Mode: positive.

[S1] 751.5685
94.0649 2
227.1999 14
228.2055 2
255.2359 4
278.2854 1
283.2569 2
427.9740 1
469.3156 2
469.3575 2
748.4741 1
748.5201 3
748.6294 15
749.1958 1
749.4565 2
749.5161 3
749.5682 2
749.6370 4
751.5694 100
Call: By mass alone: 94.0649 C6H8N+. No formula scored well. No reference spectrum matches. Eluted at 9.5 min.

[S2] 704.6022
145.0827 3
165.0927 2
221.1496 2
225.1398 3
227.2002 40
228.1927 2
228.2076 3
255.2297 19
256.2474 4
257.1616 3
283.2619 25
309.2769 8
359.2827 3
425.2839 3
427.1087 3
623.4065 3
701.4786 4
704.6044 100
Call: Best ion formula, uncertain: C40H82NO8+. This scan alone may not settle the call. Eluted at 9.5 min.

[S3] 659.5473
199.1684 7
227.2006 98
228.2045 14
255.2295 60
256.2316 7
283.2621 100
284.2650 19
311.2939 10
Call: [M+H]+ of C38H74O8; probably CCCCCCCCCCCCCCCC(=O)OCCOCCOCCOCCOCCOC(=O)CCCCCCCCCCC or a near isomer. Eluted at 9.5 min.

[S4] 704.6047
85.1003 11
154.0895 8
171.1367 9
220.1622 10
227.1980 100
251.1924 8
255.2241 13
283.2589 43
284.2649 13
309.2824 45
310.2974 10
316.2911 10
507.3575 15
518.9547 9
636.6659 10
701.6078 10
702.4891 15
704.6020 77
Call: Best ion formula, uncertain: C40H82NO8+. Eluted at 9.5 min.

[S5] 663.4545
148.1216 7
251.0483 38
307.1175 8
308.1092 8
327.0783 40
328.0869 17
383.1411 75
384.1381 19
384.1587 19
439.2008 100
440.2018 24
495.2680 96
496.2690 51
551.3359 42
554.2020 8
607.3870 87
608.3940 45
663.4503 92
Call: Precursor loses C4H8 to 607.3870. [M+H]+ of C42H63O4P, probably Tris(2,4-di-tert-butylphenyl)phosphate, CC(C)(C)c1ccc(OP(=O)(Oc2ccc(C(C)(C)C)cc2C(C)(C)C)Oc2ccc(C(C)(C)C)cc2C(C)(C)C)c(C(C)(C)C)c1. Eluted at 9.6 min.
Possible structures for C42H63O4P [M+H]+ (probability): Tris(2,4-di-tert-butylphenyl)phosphate, CC(C)(C)c1ccc(OP(=O)(Oc2ccc(C(C)(C)C)cc2C(C)(C)C)Oc2ccc(C(C)(C)C)cc2C(C)(C)C)c(C(C)(C)C)c1 (0.79); other (0.21)

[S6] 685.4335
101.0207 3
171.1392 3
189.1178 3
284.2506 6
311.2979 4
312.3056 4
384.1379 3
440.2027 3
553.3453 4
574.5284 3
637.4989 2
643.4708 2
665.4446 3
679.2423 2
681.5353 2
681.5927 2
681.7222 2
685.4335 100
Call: Best ion formula, uncertain: C42H63NaO4P+. This ion alone may not settle the call. Eluted at 9.7 min.

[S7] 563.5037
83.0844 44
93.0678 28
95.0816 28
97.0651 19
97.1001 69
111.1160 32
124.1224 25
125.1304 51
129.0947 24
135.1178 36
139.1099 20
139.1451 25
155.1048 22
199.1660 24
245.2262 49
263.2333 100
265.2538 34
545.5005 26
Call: Best ion formula, uncertain: C36H67O4+. This scan alone may not settle the call. Some main peaks are unassigned, so the spectrum may be mixed. Eluted at 9.7 min.

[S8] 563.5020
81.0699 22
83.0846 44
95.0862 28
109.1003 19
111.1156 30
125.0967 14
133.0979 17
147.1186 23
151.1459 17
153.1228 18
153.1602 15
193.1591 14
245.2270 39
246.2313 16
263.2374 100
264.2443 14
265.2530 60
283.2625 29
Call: Best ion formula, uncertain: C36H67O4+. This scan alone may not settle the call. Eluted at 9.7 min.

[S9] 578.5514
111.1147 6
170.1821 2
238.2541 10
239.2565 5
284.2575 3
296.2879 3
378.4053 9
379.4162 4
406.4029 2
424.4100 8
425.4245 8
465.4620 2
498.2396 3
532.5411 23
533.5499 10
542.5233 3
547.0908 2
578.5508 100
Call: Precursor loses CH2O2 to 532.5411. Best ion formula, uncertain: C37H72NO3+. Eluted at 9.7 min.

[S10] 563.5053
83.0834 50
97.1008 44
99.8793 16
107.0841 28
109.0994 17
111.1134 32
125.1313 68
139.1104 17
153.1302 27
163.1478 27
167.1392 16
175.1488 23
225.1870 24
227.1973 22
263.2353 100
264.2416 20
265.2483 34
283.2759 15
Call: Best ion formula, uncertain: C36H67O4+. Some main peaks are unassigned, so the spectrum may be mixed. Eluted at 9.7 min.

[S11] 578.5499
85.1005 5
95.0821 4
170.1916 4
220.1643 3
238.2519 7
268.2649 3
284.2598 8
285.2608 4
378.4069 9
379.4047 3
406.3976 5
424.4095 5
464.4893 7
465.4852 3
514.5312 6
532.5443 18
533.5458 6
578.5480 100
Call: Precursor loses CH2O2 to 532.5443, CH2O2 + H2O to 514.5312. By mass alone: 85.1005 C6H13+. No formula scored well. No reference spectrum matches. Eluted at 9.8 min.

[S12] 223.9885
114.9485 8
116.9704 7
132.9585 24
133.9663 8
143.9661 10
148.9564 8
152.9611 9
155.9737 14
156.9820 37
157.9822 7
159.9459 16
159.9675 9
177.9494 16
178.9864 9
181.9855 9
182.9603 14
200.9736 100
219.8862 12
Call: Reads as inorganic or metal-containing ion. Eluted at 10.1 min.

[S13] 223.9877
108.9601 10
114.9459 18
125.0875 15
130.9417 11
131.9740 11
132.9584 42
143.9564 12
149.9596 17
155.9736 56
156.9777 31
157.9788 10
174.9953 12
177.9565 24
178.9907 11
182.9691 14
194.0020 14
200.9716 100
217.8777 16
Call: Reads as inorganic or metal-containing ion. This scan alone may not settle the call. Eluted at 10.1 min.

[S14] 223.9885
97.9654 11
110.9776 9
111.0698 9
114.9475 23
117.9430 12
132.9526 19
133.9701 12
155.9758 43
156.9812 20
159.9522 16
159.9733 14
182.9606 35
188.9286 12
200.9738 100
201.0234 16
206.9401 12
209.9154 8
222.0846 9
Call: Reads as inorganic or metal-containing ion. This scan alone may not settle the call. Eluted at 10.1 min.

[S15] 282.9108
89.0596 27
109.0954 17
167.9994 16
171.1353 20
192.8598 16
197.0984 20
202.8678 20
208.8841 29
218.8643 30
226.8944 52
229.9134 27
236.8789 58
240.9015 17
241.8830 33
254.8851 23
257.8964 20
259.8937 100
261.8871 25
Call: Reads as inorganic or metal-containing ion. This scan alone may not settle the call. Eluted at 10.1 min.

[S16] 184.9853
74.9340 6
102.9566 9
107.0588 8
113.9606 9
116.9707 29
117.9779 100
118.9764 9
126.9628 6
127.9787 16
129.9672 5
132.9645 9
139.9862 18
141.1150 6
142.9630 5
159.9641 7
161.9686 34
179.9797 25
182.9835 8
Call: Reads as inorganic or metal-containing ion. Eluted at 10.1 min.

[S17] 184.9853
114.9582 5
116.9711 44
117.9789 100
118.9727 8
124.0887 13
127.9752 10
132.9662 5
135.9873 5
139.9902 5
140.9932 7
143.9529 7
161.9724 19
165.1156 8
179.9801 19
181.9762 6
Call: Reads as inorganic or metal-containing ion. Eluted at 10.2 min.

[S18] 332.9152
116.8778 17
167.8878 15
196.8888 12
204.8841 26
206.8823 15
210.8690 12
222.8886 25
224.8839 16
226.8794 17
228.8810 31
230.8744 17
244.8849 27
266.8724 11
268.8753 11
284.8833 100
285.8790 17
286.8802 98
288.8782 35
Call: Reads as inorganic or metal-containing ion. Eluted at 10.2 min.

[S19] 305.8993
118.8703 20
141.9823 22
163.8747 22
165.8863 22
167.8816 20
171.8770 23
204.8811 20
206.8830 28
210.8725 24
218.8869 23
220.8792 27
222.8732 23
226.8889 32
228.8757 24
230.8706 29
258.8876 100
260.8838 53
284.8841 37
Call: Reads as inorganic or metal-containing ion. This scan alone may not settle the call. Eluted at 10.2 min.

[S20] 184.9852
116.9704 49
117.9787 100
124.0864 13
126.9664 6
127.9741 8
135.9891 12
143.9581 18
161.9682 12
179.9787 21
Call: Reads as inorganic or metal-containing ion. Eluted at 10.2 min.

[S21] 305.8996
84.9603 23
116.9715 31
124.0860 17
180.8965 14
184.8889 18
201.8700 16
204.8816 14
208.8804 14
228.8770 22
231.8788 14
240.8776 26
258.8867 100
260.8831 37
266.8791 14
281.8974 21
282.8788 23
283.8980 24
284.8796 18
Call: Reads as inorganic or metal-containing ion. This scan alone may not settle the call. Eluted at 10.2 min.

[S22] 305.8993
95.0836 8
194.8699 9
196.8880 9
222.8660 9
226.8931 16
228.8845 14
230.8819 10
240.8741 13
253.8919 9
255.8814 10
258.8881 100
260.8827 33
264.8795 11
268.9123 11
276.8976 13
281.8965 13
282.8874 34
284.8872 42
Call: Reads as inorganic or metal-containing ion. This scan alone may not settle the call. Eluted at 10.2 min.

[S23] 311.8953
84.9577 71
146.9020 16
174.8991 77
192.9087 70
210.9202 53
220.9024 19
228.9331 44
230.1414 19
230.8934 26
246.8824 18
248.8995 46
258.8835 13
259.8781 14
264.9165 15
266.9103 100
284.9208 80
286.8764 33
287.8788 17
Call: Reads as inorganic or metal-containing ion. Eluted at 10.2 min.

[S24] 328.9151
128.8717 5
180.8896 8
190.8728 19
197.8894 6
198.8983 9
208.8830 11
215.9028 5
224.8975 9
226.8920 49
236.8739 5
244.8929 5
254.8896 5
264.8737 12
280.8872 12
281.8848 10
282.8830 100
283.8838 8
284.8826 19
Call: Reads as inorganic or metal-containing ion. Eluted at 10.2 min.

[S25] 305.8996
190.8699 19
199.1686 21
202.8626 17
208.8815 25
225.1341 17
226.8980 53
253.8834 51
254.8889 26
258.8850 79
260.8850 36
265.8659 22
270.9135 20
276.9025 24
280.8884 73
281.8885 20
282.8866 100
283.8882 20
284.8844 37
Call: Reads as inorganic or metal-containing ion. This scan alone may not settle the call. Eluted at 10.2 min.

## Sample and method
Species: Homo sapiens
Mass spectrometer: maXis
Extract: 90% ethanol
Material: feces (swab extract)
Method: RP C18 LC-MS/MS positive, maXis qTOF
Dataset: AMG 500 antibiotics 09222016
